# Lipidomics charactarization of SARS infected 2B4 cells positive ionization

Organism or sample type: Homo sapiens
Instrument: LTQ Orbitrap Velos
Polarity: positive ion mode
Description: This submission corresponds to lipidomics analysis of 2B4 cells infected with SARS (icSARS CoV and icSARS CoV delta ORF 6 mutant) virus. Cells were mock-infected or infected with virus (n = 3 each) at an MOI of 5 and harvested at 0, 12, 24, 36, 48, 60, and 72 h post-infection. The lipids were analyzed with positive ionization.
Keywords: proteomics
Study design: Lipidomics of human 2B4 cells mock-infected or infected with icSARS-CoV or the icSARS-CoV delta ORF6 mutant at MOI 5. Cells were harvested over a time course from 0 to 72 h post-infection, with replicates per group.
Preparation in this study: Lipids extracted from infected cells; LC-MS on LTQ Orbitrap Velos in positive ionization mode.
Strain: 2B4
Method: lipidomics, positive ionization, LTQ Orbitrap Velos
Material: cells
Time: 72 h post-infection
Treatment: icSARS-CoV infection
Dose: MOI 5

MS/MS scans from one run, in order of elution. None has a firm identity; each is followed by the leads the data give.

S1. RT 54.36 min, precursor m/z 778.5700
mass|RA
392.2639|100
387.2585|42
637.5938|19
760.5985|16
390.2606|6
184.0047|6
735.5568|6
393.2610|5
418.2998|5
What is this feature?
Composition C45H81NO7P+; not identified further. A better scan would help confirm this.

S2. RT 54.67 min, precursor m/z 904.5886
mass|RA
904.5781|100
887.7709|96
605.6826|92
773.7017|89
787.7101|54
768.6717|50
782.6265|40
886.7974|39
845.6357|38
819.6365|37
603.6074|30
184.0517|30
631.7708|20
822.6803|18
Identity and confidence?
Best ion formula, uncertain: C47H87NO13P+. Much of the strong signal is not assigned to this ion.

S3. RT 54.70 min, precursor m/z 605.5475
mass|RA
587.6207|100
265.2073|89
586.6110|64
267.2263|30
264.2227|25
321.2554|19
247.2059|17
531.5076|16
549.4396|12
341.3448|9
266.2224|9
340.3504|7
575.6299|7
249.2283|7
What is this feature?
Composition C39H73O4+; not identified further. A better scan would help confirm this. Much of the strong signal is not assigned to this ion.

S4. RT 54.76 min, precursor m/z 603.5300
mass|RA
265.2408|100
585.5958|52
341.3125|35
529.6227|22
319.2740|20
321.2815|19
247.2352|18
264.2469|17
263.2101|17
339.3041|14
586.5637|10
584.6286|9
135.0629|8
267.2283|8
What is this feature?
Best ion formula, uncertain: C39H71O4+. A better scan would help confirm this. Much of the strong signal is not assigned to this ion.

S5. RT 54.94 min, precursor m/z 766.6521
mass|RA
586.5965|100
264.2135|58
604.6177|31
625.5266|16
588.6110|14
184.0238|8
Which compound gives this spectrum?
Best ion formula, uncertain: C46H88NO7+. A better scan would help confirm this.

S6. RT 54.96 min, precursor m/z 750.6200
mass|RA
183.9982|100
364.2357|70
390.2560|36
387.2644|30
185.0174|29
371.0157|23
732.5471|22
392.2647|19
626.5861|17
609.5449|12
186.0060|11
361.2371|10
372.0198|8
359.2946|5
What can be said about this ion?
Best ion formula, uncertain: C45H84NO7+. A better scan would help confirm this.

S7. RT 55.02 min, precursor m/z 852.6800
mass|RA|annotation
184.0067|100|
711.6533|66|
710.6609|12|
184.9958|8|
835.6235|6|
653.5687|5|
852.6802|5|C50H95NO7P+ (precursor)
794.6179|5|
793.7007|4|
579.6061|4|C39H79O2+
709.6574|4|
What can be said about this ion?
Best ion formula, uncertain: C50H95NO7P+. A better scan would help confirm this. (p = 0.70)

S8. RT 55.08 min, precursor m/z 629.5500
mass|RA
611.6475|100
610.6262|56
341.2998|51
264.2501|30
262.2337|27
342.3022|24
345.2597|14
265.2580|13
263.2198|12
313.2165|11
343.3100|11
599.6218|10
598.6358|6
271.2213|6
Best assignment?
Best ion formula, uncertain: C41H73O4+. A better scan would help confirm this. Much of the strong signal is not assigned to this ion.

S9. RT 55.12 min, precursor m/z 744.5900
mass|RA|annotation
603.5651|100|
184.0127|90|
406.3006|31|
392.2928|26|
378.2612|17|
726.6200|12|
339.2874|7|C21H39O3+
504.3574|7|
353.3043|6|C22H41O3+
364.2562|6|
420.3033|5|
367.3097|5|
Annotation?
Best ion formula, uncertain: C42H83NO7P+.

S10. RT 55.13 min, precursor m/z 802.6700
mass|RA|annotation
640.6567|100|C41H86NO3+ loss of C5H6O6
184.0345|33|
661.6395|26|
185.0117|5|
641.3568|4|
Annotation?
Tentatively the lipid HexCer 40:0;O3 (C46H91NO9, [M+H]+). A better scan would help confirm this. (p = 0.64)

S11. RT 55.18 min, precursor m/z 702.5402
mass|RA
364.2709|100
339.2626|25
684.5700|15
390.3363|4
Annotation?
Composition C39H77NO7P+; not identified further. A better scan would help confirm this.

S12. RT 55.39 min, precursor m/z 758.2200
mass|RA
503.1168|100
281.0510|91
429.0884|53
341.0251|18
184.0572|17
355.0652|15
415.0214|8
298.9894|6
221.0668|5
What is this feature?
Likely siloxane background ion. A better scan would help confirm this. (p = 0.93)

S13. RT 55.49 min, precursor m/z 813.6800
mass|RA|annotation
651.6519|100|
184.0094|65|
795.6932|17|
650.6617|15|C46H84N+ loss of CH10NO6P
628.5673|10|
What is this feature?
Tentatively the lipid SM 42:2;O2 (C47H93N2O6P, [M+H]+). A better scan would help confirm this. (p = 0.58)

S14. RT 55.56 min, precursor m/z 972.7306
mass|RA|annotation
630.6448|100|
648.6553|83|C47H84+•
810.6944|36|C52H92NO5+ loss of C2H10O8
632.6573|10|
618.6659|8|
792.7330|5|
264.2274|5|
What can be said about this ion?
Best ion formula, uncertain: C54H102NO13+. A better scan would help confirm this. (p = 0.76)

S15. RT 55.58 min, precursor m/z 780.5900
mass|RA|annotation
420.3002|100|
392.2789|94|C23H38NO4+
639.6010|52|
389.2940|40|
762.6192|31|
361.2652|24|
721.5098|14|
183.9914|11|C7H5O4P+•
393.2919|11|
394.2817|5|
655.6469|4|
388.2953|4|C21H43NO3P+
420.9157|4|
Best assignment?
Best ion formula, uncertain: C45H83NO7P+. (p = 0.52)

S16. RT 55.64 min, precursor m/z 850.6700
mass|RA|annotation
709.6385|100|
184.0239|51|
790.6330|19|
791.6546|12|C48H90NO5P+•
577.5432|9|
551.5173|6|C39H67O+
Best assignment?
C50H93NO7P+; most likely C50H92NO7P as [M+H]+. No structure assigned. A better scan would help confirm this. (p = 0.70)

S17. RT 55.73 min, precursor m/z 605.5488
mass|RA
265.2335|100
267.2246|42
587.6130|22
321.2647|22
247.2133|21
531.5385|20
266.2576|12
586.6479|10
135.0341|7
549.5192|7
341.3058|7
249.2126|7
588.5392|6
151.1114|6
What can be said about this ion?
Best ion formula, uncertain: C39H73O4+.

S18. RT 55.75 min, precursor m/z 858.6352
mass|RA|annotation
474.3819|100|
385.2568|19|
840.6754|10|
717.6176|5|C49H81O3+ loss of C2H8NO4P
Which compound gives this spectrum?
Composition C51H89NO7P+; not identified further. Class: Glycerophospholipids. A better scan would help confirm this. (p = 0.96)

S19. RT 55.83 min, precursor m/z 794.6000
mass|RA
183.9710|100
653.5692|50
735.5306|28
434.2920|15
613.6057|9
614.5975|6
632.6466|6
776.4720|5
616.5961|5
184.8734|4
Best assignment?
Best ion formula, uncertain: C46H85NO7P+. A better scan would help confirm this. Much of the strong signal is not assigned to this ion.

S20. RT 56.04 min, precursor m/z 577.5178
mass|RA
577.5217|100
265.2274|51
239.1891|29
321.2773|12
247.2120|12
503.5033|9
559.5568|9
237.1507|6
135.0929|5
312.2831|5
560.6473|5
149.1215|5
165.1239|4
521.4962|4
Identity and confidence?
Composition C37H69O4+; not identified further. A better scan would help confirm this.

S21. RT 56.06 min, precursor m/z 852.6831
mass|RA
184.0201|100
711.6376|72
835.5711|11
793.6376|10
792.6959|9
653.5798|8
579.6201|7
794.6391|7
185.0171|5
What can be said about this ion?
Best ion formula, uncertain: C50H95NO7P+. A better scan would help confirm this.

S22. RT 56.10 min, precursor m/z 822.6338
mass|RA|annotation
184.0157|100|C7H7NO3P+
763.6003|77|C46H84O6P+ loss of C2H5NO
681.6196|51|C46H81O3+ loss of C2H8NO4P
764.6257|31|
642.6655|19|
660.7454|8|
551.5994|8|
460.3866|8|
779.5523|7|
549.4645|7|C31H66O5P+
637.6110|7|C41H81O4+ loss of C7H8NO3P
523.5065|6|C34H67O3+
639.6170|5|
184.9710|5|
Best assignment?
Best ion formula, uncertain: C48H89NO7P+.

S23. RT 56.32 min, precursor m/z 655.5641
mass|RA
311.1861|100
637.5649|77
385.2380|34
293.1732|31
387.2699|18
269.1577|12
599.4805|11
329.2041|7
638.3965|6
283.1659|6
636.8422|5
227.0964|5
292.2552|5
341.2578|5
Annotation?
Best ion formula, uncertain: C43H75O4+. A better scan would help confirm this. Much of the strong signal is not assigned to this ion.

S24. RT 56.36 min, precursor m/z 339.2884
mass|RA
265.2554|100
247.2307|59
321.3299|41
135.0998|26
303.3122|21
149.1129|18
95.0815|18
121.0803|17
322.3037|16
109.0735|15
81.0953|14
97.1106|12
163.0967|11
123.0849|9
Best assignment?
Composition C21H39O3+; not identified further. A better scan would help confirm this. Much of the strong signal is not assigned to this ion.

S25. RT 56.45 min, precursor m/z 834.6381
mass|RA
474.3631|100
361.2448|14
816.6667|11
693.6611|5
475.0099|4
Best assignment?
Best ion formula, uncertain: C49H89NO7P+. A better scan would help confirm this. (p = 0.84)

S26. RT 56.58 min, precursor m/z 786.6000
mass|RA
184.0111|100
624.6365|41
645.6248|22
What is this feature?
Best ion formula, uncertain: C44H85NO8P+. A better scan would help confirm this. Much of the strong signal is not assigned to this ion.

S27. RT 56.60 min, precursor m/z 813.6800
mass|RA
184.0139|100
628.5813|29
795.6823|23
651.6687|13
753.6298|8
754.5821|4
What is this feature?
Best ion formula, uncertain: C47H94N2O6P+. A better scan would help confirm this.

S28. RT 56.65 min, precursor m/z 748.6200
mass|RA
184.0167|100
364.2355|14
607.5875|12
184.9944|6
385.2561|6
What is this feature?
Best ion formula, uncertain: C42H87NO7P+. A better scan would help confirm this.

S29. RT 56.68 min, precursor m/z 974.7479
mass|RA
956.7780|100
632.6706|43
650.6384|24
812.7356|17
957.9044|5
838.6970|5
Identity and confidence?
Best ion formula, uncertain: C54H104NO13+. A better scan would help confirm this. Much of the strong signal is not assigned to this ion.
